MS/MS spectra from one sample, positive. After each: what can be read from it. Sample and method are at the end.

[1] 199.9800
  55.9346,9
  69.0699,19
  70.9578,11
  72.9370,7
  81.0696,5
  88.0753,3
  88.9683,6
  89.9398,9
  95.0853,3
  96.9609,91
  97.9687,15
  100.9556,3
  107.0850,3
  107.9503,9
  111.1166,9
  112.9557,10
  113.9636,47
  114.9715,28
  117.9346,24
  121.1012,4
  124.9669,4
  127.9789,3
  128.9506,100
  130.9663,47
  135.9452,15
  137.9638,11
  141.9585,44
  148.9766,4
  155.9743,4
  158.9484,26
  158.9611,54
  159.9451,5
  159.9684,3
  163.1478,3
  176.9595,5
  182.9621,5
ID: Reads as inorganic or metal-containing ion. (p = 0.80). Observed at 0.3 min.

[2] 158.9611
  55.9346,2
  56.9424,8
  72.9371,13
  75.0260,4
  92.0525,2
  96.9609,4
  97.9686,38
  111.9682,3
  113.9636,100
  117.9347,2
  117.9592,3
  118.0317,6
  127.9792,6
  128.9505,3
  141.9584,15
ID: Reads as inorganic or metal-containing ion. (p = 0.80). Observed at 0.3 min.

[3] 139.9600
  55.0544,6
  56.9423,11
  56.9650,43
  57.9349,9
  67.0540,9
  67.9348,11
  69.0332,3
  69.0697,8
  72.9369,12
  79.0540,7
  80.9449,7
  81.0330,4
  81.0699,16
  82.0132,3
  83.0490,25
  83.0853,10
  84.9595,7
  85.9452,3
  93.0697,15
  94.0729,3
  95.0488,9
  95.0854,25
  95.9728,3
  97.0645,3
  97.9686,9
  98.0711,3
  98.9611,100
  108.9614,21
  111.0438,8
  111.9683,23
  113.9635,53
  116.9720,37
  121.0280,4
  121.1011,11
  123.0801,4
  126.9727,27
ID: Reads as inorganic or metal-containing ion. This scan alone may not settle the call. (p = 0.78). Observed at 0.3 min.

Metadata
The study covers: Bacteria, Fungi
MS platform: Q Exactive Plus
Study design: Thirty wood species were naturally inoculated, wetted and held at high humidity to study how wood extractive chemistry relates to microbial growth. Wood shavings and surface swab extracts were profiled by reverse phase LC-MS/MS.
Extract: 50% methanol soak
Material: wood shavings extract
Method: reverse phase LC-MS/MS, Q Exactive Plus
Data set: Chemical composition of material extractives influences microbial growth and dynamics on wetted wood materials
